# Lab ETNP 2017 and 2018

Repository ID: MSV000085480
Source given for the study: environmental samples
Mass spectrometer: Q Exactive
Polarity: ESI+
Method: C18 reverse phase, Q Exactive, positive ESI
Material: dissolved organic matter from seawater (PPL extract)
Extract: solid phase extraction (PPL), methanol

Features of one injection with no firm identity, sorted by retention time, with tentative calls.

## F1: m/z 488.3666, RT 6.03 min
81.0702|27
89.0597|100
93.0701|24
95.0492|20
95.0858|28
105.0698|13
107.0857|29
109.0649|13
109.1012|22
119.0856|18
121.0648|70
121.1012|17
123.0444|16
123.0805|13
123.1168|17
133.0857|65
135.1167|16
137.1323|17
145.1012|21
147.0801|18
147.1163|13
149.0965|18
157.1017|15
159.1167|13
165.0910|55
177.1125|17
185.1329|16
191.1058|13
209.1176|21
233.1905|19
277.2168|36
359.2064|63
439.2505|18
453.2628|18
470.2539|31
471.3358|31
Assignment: Small ions: 159.1167 C12H15+, 157.1017 C12H13+, 149.0965 C10H13O+, 147.1163 C11H15+, 145.1012 C11H13+, 137.1323 C10H17+, 135.1167 C10H15+, 123.1168 C9H15+, 123.0805 C8H11O+, 123.0444 C7H7O2+, 121.1012 C9H13+, 121.0648 C8H9O+, 119.0856 C9H11+, 109.1012 C8H13+, 109.0649 C7H9O+, 107.0857 C8H11+, 105.0698 C8H9+, 95.0858 C7H11+, 95.0492 C6H7O+, 93.0701 C7H9+, 89.0597 C4H9O2+, 81.0702 C6H9+.

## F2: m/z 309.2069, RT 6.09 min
81.0700|9 C6H9+
95.0855|5 C7H11+
107.0854|3
109.0648|5 C7H9O+
109.1012|4 C8H13+
111.0440|15 C6H7O2+
121.1009|5 C9H13+
123.1168|3
125.0599|4 C7H9O2+
133.1011|5 C10H13+
135.1167|6 C10H15+
137.0597|100 C8H9O2+
137.1327|3
147.1165|6 C11H15+
149.0961|5 C10H13O+
161.0960|8 C11H13O+
161.1328|4
163.1118|3
165.0911|4
175.1119|6 C12H15O+
179.1065|4
193.1224|4
203.1796|10 C15H23+
213.1635|5 C16H21+ (loss of C2H8O4)
221.1905|3
231.1743|17 C16H23O+ (loss of C2H6O3)
235.1125|3
249.1845|15 C16H25O2+ (loss of C2H4O2)
277.1800|57 C17H25O3+ (loss of CH4O)
295.1904|22 C17H27O4+ (loss of CH2)
Assignment: Likely formula C18H28O4 ([M+H]+, ion C18H29O4+). Confidence 0.80.

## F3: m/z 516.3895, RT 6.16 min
87.0441|31 C4H7O2+
89.0598|42
119.0492|7 C8H7O+
119.0854|3
121.0648|22 C8H9O+
131.0705|8 C6H11O3+
133.0859|16
135.0803|8 C9H11O+
137.0958|4 C9H13O+
147.0804|18 C10H11O+
149.0961|14 C10H13O+
161.0961|13 C11H13O+
163.1118|10 C11H15O+
165.0910|17 C10H13O2+
167.1064|4
177.1121|10
177.1276|7 C12H17O+
187.1114|3
205.1225|19 C13H17O2+
207.1381|6 C13H19O2+
225.1485|25 C13H21O3+
233.1902|33 C16H25O+
249.1485|3
273.2219|6 C19H29O+
277.2163|100 C18H29O2+
293.1748|10
311.1855|29
317.2477|10
499.3640|10 C28H51O7+ (loss of NH3)
Assignment: Likely formula C28H50O7 ([M+NH4]+, ion C28H54NO7+). Confidence 0.88.
Ranked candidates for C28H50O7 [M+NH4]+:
0.07 CCOCCOCCOCCOCCOCCOCCOc1ccc(C(C)(C)CC(C)(C)C)cc1 (in silico)
0.04 CCCCCCCCCCc1ccc(OCCOCCOCCOCCOCCOCCO)cc1
0.89 something else
